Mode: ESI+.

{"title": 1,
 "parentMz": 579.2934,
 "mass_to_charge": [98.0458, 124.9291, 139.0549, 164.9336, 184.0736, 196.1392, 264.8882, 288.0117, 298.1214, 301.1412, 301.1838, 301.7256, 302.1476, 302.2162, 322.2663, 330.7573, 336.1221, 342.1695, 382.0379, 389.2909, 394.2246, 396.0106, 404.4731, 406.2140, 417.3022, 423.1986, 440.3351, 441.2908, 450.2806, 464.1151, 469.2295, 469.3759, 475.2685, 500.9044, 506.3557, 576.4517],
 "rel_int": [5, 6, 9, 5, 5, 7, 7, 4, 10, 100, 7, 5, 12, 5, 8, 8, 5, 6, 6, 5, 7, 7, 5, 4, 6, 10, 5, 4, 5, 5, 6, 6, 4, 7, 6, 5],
 "ann": ["", "", "C11H7+", "", "", "", "", "", "C18H18O4+•", "C16H22NaO4+", "", "", "C16H23NaO4+•", "", "", "", "", "", "", "", "", "", "", "", "C26H41O4+", "C20H32NaO8+", "", "", "", "", "", "", "", "", "", ""]}
Ion formula probably C32H44NaO8+. Confidence 0.57. Elutes at 451 s.

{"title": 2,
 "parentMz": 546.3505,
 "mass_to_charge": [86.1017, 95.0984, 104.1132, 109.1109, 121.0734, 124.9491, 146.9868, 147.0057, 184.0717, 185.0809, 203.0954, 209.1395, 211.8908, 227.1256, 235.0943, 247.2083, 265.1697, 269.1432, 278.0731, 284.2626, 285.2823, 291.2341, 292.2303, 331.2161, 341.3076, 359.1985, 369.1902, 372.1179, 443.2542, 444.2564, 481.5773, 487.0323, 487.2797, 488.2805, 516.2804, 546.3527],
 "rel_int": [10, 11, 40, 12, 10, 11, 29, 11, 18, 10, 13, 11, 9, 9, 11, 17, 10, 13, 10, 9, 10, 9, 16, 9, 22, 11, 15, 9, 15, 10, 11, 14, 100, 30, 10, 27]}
Tentatively the lipid LPC 18:0 or its isomer PC O-18:0 (C26H54NO7P, [M+Na]+). Elutes at 451 s.

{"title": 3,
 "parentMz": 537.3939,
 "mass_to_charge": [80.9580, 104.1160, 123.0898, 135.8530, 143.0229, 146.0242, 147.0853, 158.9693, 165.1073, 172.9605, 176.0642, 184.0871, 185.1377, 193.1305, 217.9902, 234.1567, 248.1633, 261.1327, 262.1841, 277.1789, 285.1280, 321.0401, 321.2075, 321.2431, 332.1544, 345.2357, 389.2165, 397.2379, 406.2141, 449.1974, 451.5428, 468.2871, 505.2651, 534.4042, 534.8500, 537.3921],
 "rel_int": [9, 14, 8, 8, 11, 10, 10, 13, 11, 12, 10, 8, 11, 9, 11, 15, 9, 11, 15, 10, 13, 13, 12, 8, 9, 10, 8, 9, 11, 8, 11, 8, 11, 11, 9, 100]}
Ion formula probably C35H53O4+. This scan alone may not settle the call. Much of the strong signal is not assigned to this ion. Elutes at 464 s.

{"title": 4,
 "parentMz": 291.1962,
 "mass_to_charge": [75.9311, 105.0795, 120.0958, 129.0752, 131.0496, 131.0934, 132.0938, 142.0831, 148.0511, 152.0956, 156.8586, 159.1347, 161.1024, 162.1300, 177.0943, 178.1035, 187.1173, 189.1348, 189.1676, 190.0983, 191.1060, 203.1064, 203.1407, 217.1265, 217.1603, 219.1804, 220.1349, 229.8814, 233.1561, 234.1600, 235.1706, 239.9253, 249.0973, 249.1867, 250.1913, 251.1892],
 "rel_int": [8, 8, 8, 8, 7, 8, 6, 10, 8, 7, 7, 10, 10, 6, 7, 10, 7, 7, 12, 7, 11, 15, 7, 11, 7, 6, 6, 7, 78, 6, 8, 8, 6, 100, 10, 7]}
The ion is C18H27O3+. This scan alone may not settle the call. Elutes at 404 s.

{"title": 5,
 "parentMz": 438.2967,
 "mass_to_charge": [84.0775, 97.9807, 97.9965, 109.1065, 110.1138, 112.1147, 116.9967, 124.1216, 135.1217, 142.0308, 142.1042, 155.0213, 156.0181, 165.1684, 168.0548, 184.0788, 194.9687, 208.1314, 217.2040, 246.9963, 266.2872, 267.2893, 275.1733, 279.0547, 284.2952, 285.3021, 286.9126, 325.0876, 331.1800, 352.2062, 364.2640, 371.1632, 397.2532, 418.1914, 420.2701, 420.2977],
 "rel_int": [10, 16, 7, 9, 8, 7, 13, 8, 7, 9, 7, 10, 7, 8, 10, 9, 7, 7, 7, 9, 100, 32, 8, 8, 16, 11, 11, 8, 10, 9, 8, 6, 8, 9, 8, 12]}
Ion formula probably C21H45NO6P+. Much of the strong signal is not assigned to this ion. Elutes at 418 s.

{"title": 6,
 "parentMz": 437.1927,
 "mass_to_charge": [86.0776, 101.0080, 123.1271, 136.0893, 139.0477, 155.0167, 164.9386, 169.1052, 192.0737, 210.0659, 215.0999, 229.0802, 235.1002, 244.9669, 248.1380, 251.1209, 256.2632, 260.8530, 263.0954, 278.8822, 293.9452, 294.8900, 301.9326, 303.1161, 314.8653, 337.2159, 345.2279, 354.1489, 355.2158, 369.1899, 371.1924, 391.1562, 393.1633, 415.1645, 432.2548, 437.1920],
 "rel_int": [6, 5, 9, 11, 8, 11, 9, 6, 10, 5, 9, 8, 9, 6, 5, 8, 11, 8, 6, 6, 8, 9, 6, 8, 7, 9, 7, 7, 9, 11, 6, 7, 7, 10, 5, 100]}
Ion formula probably C24H30NaO6+. This scan alone may not settle the call. Elutes at 370 s.

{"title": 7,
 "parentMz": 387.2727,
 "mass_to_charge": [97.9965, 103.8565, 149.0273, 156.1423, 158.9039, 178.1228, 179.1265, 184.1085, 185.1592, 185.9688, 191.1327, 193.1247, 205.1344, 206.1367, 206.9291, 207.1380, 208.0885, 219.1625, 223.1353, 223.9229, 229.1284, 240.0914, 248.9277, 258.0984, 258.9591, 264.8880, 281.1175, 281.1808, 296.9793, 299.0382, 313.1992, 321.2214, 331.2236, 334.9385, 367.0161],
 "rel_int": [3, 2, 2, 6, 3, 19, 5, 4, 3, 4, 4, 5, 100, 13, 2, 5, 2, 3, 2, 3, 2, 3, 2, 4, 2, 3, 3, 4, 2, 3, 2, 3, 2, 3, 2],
 "ann": ["", "", "", "", "", "C11H16NO+", "", "", "", "", "", "", "C12H17N2O+", "", "", "", "", "", "", "", "", "", "", "", "", "", "", "", "", "", "", "", "", "", ""]}
Ion formula probably C20H36N4NaO2+. This scan alone may not settle the call. Confidence 0.75. Elutes at 249 s.

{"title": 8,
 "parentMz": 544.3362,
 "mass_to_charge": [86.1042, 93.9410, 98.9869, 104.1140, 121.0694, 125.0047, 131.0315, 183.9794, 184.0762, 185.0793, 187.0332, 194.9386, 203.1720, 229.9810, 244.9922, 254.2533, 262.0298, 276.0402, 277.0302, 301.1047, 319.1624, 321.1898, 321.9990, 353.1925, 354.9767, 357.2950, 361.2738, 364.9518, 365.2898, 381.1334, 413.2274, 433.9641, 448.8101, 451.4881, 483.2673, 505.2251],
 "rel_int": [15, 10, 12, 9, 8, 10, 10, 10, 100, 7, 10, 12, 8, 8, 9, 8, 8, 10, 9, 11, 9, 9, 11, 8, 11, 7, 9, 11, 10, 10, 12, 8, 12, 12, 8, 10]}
Ion formula probably C28H51NO7P+. This scan alone may not settle the call. Elutes at 394 s.

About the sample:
Species: Mus musculus
MS platform: maXis
Study design: Metabolomes of organs from germ-free and specific pathogen free female mice were profiled to see how the microbiota shapes the chemistry of many body sites. Tissues were extracted with ethanol-water or methanol-water, with blanks and pooled mixes included.
Preparation in this study: Tissue and swab extracts in ethanol-water (9:1) or methanol-water (1:1) with sulfa drug internal standards; reverse phase C18 LC-MS, ESI positive, maXis impact HD QTOF.
This injection: genotype: specific pathogen free; extract: ethanol-water (9:1); method: extraction ethanol-water (9:1); C18 positive ESI; health: healthy; sex: female
Study: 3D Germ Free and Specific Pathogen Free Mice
